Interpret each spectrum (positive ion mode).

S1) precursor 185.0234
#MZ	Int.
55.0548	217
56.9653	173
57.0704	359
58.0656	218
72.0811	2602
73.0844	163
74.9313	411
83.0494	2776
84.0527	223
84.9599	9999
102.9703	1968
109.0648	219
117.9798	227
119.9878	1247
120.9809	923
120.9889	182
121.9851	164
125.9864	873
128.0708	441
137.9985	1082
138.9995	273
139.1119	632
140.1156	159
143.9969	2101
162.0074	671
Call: Likely calcium adduct ion: CaC5H9N2O3+. This scan alone may not settle the call. Estimated probability 0.91. Observed at 1.8 min.

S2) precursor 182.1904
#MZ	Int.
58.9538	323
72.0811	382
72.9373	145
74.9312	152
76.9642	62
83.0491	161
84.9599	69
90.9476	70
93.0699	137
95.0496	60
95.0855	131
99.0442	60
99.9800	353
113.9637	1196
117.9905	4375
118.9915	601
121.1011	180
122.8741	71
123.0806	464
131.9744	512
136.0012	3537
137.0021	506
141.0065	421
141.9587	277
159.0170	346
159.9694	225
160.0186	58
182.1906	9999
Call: Ion formula probably C12H24N+. Another ion of the same compound would help confirm this. Observed at 1.9 min.

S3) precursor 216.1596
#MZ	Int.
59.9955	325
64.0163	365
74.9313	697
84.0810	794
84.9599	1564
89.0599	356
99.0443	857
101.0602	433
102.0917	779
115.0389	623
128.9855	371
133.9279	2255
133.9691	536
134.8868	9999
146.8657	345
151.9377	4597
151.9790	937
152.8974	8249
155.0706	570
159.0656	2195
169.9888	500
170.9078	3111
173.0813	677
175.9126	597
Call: Ion formula C11H22NO3+; adduct and structure open. This scan alone may not settle the call. Much of the strong signal is not assigned to this ion. Observed at 1.9 min.

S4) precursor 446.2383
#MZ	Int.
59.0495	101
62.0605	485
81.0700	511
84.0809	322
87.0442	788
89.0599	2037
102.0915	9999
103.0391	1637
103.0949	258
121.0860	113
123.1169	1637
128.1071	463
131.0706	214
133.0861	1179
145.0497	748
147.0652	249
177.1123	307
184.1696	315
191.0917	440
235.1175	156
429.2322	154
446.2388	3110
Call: By mass alone: 123.1169 C9H15+, 103.0391 C4H7O3+, 89.0599 C4H9O2+. Ranked ion formulas (unconfirmed): C21H36NO9+ 0.76. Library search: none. Observed at 1.9 min.

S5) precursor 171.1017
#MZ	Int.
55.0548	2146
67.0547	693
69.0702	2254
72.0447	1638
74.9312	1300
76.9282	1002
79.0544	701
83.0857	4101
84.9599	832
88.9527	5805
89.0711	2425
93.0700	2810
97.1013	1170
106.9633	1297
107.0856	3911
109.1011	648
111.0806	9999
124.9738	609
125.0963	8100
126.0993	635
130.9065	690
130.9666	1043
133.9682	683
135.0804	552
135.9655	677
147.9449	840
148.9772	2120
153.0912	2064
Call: Neutral losses: H2O to 153.0912, CH2O2 to 125.0963, C2H4O2 to 111.0806, CH2O2 + H2O to 107.0856. Ion C9H15O3+, likely [M+H]+ of C9H14O3; structure open. Estimated probability 0.75. Observed at 1.9 min.

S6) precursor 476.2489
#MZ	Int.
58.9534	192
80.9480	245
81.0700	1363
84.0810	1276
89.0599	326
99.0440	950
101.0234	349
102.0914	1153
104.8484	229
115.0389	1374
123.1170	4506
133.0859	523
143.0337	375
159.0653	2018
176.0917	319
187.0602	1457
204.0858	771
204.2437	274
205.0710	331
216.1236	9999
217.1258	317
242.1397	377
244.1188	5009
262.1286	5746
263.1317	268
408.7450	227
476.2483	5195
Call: By mass alone: 123.1170 C9H15+, 115.0389 C5H7O3+, 81.0700 C6H9+. Ranked ion formulas (unconfirmed): C22H38NO10+ 0.81. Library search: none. Observed at 1.9 min.

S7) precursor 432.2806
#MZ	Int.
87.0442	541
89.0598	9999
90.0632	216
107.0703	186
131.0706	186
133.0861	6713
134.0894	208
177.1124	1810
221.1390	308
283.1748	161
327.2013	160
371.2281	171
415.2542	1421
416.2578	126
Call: Neutral losses: NH3 to 415.2542. Fragment formulas: 177.1124 C8H17O4+, 133.0861 C6H13O3+, 89.0598 C4H9O2+. Likely Nonaethylene glycol, OCCOCCOCCOCCOCCOCCOCCOCCOCCO (C18H38O10, [M+NH4]+). Likely class: Organooxygen compounds. Estimated probability 0.88. Observed at 1.9 min.
Ranked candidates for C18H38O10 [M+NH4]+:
  Nonaethylene glycol, OCCOCCOCCOCCOCCOCCOCCOCCOCCO 0.88
  other 0.12

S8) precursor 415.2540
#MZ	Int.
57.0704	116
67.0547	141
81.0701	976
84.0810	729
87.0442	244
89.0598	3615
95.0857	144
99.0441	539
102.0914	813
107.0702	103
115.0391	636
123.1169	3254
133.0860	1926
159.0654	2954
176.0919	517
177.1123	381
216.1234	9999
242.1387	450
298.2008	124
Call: Ion formula C18H39O10+; adduct and structure open. Estimated probability 1.00. Observed at 1.9 min.

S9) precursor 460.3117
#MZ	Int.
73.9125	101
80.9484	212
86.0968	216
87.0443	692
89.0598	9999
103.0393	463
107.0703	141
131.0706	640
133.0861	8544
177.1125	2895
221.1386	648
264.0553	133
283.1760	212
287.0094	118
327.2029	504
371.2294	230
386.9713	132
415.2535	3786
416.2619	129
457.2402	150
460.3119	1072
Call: Neutral losses: C2H7N to 415.2535. Assigned ions: 415.2535 C18H39O10+, 133.0861 C6H13O3+, 89.0598 C4H9O2+. Tentatively PEG-10EO, CCOCCOCCOCCOCCOCCOCCOCCOCCOCCO (C20H42O10, [M+NH4]+). Estimated probability 0.55. Observed at 1.9 min.
Ranked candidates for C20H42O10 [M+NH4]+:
  PEG-10EO, CCOCCOCCOCCOCCOCCOCCOCCOCCOCCO 0.55
  other 0.45

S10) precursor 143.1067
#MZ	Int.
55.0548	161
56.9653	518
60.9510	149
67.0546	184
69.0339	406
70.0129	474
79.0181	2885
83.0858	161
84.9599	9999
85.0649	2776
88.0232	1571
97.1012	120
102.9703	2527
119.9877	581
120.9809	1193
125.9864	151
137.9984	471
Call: Ion formula C8H15O2+; adduct and structure open. This scan alone may not settle the call. Much of the strong signal is not assigned to this ion. Observed at 1.9 min.

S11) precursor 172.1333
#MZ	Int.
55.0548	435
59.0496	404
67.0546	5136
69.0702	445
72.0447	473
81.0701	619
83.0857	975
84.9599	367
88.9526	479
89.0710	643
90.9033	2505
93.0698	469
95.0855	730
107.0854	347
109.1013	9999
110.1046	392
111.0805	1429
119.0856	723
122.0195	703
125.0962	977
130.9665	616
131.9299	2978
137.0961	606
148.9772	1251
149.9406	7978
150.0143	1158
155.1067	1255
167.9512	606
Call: Neutral losses: NH3 to 155.1067. Ion C9H18NO2+, likely [M+NH4]+ of C9H14O2; structure open. This scan alone may not settle the call. Estimated probability 0.88. Observed at 1.9 min.

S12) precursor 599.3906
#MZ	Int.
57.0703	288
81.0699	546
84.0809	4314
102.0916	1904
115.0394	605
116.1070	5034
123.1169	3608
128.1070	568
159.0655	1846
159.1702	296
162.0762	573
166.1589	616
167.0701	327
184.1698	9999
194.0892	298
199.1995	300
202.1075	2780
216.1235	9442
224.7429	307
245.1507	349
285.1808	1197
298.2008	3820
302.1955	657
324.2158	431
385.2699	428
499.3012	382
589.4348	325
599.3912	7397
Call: Peaks explained: 216.1235 C10H18NO4+, 184.1698 C11H22NO+, 116.1070 C6H14NO+. Ion formula probably C31H55N2O9+. Estimated probability 0.67. Observed at 2.0 min.

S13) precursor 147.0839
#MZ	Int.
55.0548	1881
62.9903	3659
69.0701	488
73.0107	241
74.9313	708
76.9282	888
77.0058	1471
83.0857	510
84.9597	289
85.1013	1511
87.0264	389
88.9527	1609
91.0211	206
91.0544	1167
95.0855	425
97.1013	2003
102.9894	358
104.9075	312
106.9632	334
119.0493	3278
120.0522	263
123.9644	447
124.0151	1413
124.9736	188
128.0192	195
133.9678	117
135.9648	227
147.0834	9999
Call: Ion C7H15OS+, likely [M+H]+ of C7H14OS; structure open. Estimated probability 0.76. Observed at 2.0 min.

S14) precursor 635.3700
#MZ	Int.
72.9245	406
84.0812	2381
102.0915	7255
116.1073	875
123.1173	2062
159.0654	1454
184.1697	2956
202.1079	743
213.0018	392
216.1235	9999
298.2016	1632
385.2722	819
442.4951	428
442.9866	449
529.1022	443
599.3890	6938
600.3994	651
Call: By mass alone: 123.1173 C9H15+, 102.0915 C5H12NO+, 84.0812 C5H10N+. Formula: undetermined. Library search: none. Observed at 2.0 min.

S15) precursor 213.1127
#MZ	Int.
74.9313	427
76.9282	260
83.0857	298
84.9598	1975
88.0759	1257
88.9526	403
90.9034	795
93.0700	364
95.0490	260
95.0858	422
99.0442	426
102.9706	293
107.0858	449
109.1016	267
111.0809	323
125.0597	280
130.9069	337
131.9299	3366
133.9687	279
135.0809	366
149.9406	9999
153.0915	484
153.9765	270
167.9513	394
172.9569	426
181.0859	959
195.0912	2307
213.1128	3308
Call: Likely inorganic or metal-containing ion. Estimated probability 0.80. Observed at 2.0 min.

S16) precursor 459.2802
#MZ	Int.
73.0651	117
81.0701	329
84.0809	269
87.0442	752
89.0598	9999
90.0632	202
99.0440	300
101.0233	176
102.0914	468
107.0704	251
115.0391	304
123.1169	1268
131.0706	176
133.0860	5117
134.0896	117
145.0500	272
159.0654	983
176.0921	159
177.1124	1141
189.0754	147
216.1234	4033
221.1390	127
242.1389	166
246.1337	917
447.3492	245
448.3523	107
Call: Peaks explained: 177.1124 C8H17O4+, 159.0654 C7H11O4+, 133.0860 C6H13O3+, 123.1169 C9H15+, 89.0598 C4H9O2+, 87.0442 C4H7O2+. Likely decaethylene glycol, OCCOCCOCCOCCOCCOCCOCCOCCOCCOCCO (C20H42O11, [M+H]+). Estimated probability 0.76. Observed at 2.0 min.
Ranked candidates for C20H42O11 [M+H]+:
  decaethylene glycol, OCCOCCOCCOCCOCCOCCOCCOCCOCCOCCO 0.76
  other 0.24

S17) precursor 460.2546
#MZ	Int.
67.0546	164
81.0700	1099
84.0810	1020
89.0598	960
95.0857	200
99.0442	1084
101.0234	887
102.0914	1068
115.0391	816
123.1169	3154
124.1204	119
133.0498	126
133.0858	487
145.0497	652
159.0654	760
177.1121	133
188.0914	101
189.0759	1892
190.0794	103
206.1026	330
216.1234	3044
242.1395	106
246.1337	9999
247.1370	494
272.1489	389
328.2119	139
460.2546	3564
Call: Peaks explained: 246.1337 C11H20NO5+, 123.1169 C9H15+. Ion C22H38NO9+, likely [M+H]+ of C22H37NO9; structure open. Estimated probability 0.87. Observed at 2.0 min.
Ranked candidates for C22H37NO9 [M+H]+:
  COC(=O)CCC(=O)OC1CC(C)(C)N(CCOC(=O)CCC(=O)OCCO)C(C)(C)C1 (in silico) 0.20
  other 0.80

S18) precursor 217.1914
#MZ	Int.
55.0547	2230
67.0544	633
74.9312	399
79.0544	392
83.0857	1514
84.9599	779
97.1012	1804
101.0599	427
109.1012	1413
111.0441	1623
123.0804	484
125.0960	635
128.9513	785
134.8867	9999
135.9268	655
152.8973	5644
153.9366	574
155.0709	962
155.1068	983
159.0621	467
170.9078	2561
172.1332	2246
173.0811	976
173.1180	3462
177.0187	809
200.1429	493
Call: Neutral losses: C2H7N to 172.1332. Ion formula probably C11H25N2O2+. This scan alone may not settle the call. Observed at 2.0 min.

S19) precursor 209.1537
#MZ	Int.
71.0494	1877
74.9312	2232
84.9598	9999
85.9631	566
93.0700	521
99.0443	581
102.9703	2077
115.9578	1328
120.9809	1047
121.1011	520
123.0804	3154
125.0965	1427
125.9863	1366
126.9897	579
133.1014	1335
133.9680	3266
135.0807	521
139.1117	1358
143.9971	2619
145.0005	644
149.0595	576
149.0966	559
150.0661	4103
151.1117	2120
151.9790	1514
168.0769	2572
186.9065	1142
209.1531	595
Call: Ion C13H21O2+, likely [M+H]+ of C13H20O2; structure open. Observed at 2.0 min.

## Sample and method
Source given for the study: environmental samples
Mass spectrometer: Q Exactive
Preparation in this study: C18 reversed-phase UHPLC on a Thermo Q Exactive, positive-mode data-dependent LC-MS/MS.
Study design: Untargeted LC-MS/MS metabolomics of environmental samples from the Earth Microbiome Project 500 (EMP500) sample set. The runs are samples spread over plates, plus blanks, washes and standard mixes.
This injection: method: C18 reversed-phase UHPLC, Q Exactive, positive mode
Data set: EMP 500 Metabolomics
Accession: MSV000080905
